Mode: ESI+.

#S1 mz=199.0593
strong (>30%): 95.0492 [C6H7O+] 128.9509 140.0469 [C7H8O3+•]
medium (5-30%): 74.0968 93.0700 [C7H9+] 99.0805 [C6H11O+ loss of C3O4] 109.0650 [C7H9O+ loss of C2H2O4] 123.0442 [C7H7O2+ loss of C2H4O3] 127.0754 [C7H11O2+ loss of C2O3] 135.0807 135.9454 139.0755 141.0496 146.9614 153.0911 153.9561 154.0860 155.0704 [C8H11O3+ loss of CO2] 158.9615 174.9853 176.9833 181.0860
Annotation: [M+H]+ of C9H10O5; a weak lead is Syringic acid, COc1cc(C(=O)O)cc(OC)c1O or something close to it. RT 1.0 min.
Chance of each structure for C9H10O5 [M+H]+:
  Syringic acid, COc1cc(C(=O)O)cc(OC)c1O 27%
  3-Hydroxy-4,5-dimethoxybenzoic acid, COc1cc(C(=O)O)cc(O)c1OC 12%
  not listed 61%

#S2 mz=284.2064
strong (>30%): 89.0598 [C4H9O2+] 133.0860 [C6H13O3+] 239.1490 [C10H23O6+ loss of C2H7N]
medium (5-30%): 151.0968 [C6H15O4+] 177.1123 240.1526
weak (<5%): 90.0631 134.0894 195.1229 284.2072 [C12H30NO6+ precursor]
Annotation: [M+NH4]+ of C12H26O6; best candidate, uncertain: 3,6,9,12,15-Pentaoxaheptadecan-1-ol, CCOCCOCCOCCOCCOCCO. Likely class: Organooxygen compounds. RT 1.0 min.
Chance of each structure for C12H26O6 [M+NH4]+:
  3,6,9,12,15-Pentaoxaheptadecan-1-ol, CCOCCOCCOCCOCCOCCO 55%
  not listed 45%

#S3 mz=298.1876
strong (>30%): 114.0915
medium (5-30%): 87.0442 [C4H7O2+] 89.0599 [C4H9O2+] 103.0391 [C4H7O3+] 115.0948 121.0857 [C5H13O3+] 131.0700 [C6H11O3+] 133.0860 [C6H13O3+] 207.1225 [C9H19O5+ loss of C3H9NO2] 232.9282 235.1183 [C10H19O6+ loss of C2H9NO] 253.1282 [C10H21O7+ loss of C2H7N] 281.1346
weak (<5%): 147.0656 250.9382
Annotation: Ion formula probably C12H28NO7+. A better scan would help confirm this. RT 1.0 min.

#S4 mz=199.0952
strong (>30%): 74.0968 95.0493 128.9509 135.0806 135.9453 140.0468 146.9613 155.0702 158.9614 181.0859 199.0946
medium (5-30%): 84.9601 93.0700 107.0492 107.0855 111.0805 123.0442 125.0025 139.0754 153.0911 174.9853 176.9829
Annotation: Precursor loses H2O to 181.0859. Fragments with one fitting formula: 107.0855 C8H11+, 93.0700 C7H9+. RT 1.1 min.

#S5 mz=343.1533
strong (>30%): 105.0336 [C7H5O+] 163.0756 [C10H11O2+]
medium (5-30%): 114.0915 140.0683 164.0791 181.0495 [C9H9O4+]
weak (<5%): 89.0599 106.0369
Annotation: [M+H]+ of C20H22O5; best candidate, uncertain: Di(propylene glycol) dibenzoate, CC(COCC(C)OC(=O)c1ccccc1)OC(=O)c1ccccc1. Likely class: Benzene and substituted derivatives. RT 1.1 min.
Chance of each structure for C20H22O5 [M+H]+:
  Di(propylene glycol) dibenzoate, CC(COCC(C)OC(=O)c1ccccc1)OC(=O)c1ccccc1 60%
  2-(2-benzoyloxypropoxy)propyl benzoate, CC(COC(=O)c1ccccc1)OCC(C)OC(=O)c1ccccc1 11%
  3-(3-benzoyloxypropoxy)propyl benzoate, O=C(OCCCOCCCOC(=O)c1ccccc1)c1ccccc1 10%
  2-(1-benzoyloxypropan-2-yloxy)propyl benzoate, CC(COC(=O)c1ccccc1)OC(C)COC(=O)c1ccccc1 9%
  not listed 10%

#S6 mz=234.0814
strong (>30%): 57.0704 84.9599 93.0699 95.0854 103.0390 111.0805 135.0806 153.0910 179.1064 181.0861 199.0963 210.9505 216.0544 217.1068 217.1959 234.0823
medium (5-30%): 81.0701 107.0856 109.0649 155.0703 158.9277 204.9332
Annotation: Fragments with one fitting formula: 107.0856 C8H11+, 103.0390 C4H7O3+, 95.0854 C7H11+, 93.0699 C7H9+, 81.0701 C6H9+, 57.0704 C4H9+. RT 1.1 min.

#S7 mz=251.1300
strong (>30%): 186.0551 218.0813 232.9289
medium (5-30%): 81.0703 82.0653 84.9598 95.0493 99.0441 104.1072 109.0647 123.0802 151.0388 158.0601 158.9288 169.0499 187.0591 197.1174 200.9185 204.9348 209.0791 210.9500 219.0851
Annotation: Fragments with one fitting formula: 82.0653 C5H8N+, 81.0703 C6H9+. RT 1.1 min.

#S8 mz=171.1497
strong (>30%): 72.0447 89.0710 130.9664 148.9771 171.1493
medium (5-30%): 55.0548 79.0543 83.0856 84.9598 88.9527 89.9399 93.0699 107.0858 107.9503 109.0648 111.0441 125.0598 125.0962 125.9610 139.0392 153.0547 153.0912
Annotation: Ion formula probably C9H19N2O+. Some main peaks are unassigned, so the spectrum may be mixed. RT 1.1 min.

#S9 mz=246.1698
strong (>30%): 187.0965 [C9H15O4+ loss of C3H9N] 246.1700 [C12H24NO4+ precursor]
medium (5-30%): 69.0703 [C5H9+] 88.0757 [C4H10NO+] 89.0234 [C3H5O3+] 99.0442 [C5H7O2+] 115.0755 [C6H11O2+] 124.0870 125.0597 [C7H9O2+] 151.0753 [C9H11O2+ loss of C3H13NO2] 188.1002 211.0968 217.0748
weak (<5%): 60.0811 [C3H10N+] 97.0647 [C6H9O+] 109.0647 123.0803 127.0752 [C7H11O2+] 143.0706 165.0909 [C10H13O2+ loss of C2H11NO2] 193.0858 202.1333
Annotation: Ion C12H24NO4+, likely [M]+ of C12H24NO4; structure open. RT 1.1 min.
Chance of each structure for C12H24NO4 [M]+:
  2-(6-carboxyhexanoyloxy)ethyl-trimethylazanium, C[N+](C)(C)CCOC(=O)CCCCCC(=O)O (in silico) 12%
  not listed 88%

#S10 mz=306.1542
strong (>30%): 103.0390 [C4H7O3+] 131.0703 [C6H11O3+]
medium (5-30%): 84.0809 [C5H10N+] 85.0285 [C4H5O2+] 102.0915 [C5H12NO+] 113.0597 [C6H9O2+] 127.0391 [C6H7O3+] 130.0867 [C6H12NO2+] 132.0736 260.1483 [C12H22NO5+ loss of CH2O2]
weak (<5%): 90.9769 104.0423
Annotation: Ion formula probably C13H24NO7+. RT 1.1 min.

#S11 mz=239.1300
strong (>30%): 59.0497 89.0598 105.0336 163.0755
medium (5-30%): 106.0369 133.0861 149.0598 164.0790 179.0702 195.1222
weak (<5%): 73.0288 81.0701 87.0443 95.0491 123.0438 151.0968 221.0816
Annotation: Fragments with one fitting formula: 89.0598 C4H9O2+, 59.0497 C3H7O+. RT 1.1 min.

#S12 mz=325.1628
strong (>30%): 325.1610 [C15H26NaO6+ precursor]
weak (<5%): 60.0202 87.0440 [C4H7O2+] 104.9280 181.0834 [C8H14NaO3+] 210.2561
Annotation: Ion formula probably C15H26NaO6+. A better scan would help confirm this. RT 1.1 min.

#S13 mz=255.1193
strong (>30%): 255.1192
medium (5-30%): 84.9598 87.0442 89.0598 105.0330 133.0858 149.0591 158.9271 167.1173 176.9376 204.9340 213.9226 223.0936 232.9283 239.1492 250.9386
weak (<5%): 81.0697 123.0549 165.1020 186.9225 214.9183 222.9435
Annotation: Ion formula probably C11H20NaO5+. A better scan would help confirm this. RT 1.1 min.

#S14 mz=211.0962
strong (>30%): 105.0336 [C7H5O+] 149.0599 [C9H9O2+ loss of C2H6O2]
medium (5-30%): 150.0632 211.0945 [C11H15O4+ precursor]
weak (<5%): 95.0493 106.0370 133.1010
Annotation: [M+H]+ of C11H14O4; a weak lead is 2-(2-Hydroxyethoxy)ethyl benzoate, O=C(OCCOCCO)c1ccccc1 or something close to it. Likely class: Benzene and substituted derivatives. RT 1.1 min.
Chance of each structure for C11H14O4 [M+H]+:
  2-(2-Hydroxyethoxy)ethyl benzoate, O=C(OCCOCCO)c1ccccc1 44%
  not listed 56%

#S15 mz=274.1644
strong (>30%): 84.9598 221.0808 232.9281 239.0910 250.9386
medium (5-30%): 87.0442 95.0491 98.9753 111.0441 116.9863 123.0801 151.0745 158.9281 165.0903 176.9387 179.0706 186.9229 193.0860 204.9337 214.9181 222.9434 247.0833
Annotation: Ion formula probably C13H24NO5+. Some main peaks are unassigned, so the spectrum may be mixed. RT 1.1 min.

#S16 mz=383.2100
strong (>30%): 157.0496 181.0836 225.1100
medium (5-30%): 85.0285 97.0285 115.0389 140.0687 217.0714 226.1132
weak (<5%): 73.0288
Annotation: Fragments with one fitting formula: 115.0389 C5H7O3+, 85.0285 C4H5O2+. RT 1.1 min.

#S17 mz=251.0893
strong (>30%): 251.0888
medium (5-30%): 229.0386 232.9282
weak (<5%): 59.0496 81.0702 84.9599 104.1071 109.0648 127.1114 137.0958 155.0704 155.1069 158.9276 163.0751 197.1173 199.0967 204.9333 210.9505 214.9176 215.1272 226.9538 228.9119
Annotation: Ion formula probably C11H16NaO5+. A better scan would help confirm this. RT 1.2 min.

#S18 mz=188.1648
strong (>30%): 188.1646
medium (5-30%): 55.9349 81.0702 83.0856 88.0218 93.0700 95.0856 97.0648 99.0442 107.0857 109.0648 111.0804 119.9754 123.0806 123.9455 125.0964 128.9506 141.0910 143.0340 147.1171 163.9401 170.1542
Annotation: The ion is C10H22NO2+. RT 1.2 min.

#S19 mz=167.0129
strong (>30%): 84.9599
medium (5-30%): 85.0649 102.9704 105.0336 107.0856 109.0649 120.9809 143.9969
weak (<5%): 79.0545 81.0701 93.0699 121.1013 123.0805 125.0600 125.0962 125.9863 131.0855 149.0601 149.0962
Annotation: Reads as calcium adduct ion (CaC5H7N2O2+). RT 1.2 min.

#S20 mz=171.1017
strong (>30%): 107.0856 [C8H11+ loss of CH2O2 + H2O] 125.0962 [C8H13O+ loss of CH2O2] 148.9771 153.0911 [C9H13O2+ loss of H2O]
medium (5-30%): 55.0548 [C4H7+] 72.0447 81.0700 [C6H9+ loss of C3H6O3] 83.0857 [C6H11+ loss of C3H4O3] 84.9599 88.9527 89.0710 93.0700 [C7H9+ loss of C2H6O3] 107.9503 108.0890 109.1013 [C8H13+ loss of CH2O3] 117.0385 124.0758 125.0597 [C7H9O2+ loss of C2H6O] 125.9611 130.9666 153.0553 154.0950
Annotation: The ion is C9H15O3+. A better scan would help confirm this. RT 1.2 min.

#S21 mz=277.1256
strong (>30%): 235.1697 259.1150 [C10H20NaO6+ loss of H2O] 277.1259 [C10H22NaO7+ precursor]
medium (5-30%): 99.0439 [C5H7O2+] 99.0805 [C6H11O+] 111.0801 [C7H11O+] 123.0448 [C7H7O2+] 123.0801 [C8H11O+] 165.0908 179.1066 189.0444 195.1016 197.1179 213.0442 213.9231 241.1069 243.1239 260.1196
weak (<5%): 67.0074 85.0283 [C4H5O2+] 149.0972 [C10H13O+] 151.0749 [C9H11O2+]
Annotation: Ion C10H22NaO7+, likely [M+Na]+ of C10H22O7; structure open. A better scan would help confirm this. RT 1.2 min.

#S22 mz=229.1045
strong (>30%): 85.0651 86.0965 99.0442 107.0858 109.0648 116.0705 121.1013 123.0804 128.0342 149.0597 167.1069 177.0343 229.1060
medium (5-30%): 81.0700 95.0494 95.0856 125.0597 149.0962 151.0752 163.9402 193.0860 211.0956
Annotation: Fragments with one fitting formula: 86.0965 C5H12N+. RT 1.2 min.

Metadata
Source: Homo sapiens
Acquired on: Q Exactive
Study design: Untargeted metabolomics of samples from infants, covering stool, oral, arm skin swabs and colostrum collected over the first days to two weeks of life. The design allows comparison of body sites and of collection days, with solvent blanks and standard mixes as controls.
Sample metadata: method: C18 reverse phase, positive ESI, Q Exactive; time: day 1; material: arm skin swab; extract: ethanol-water (9:1)
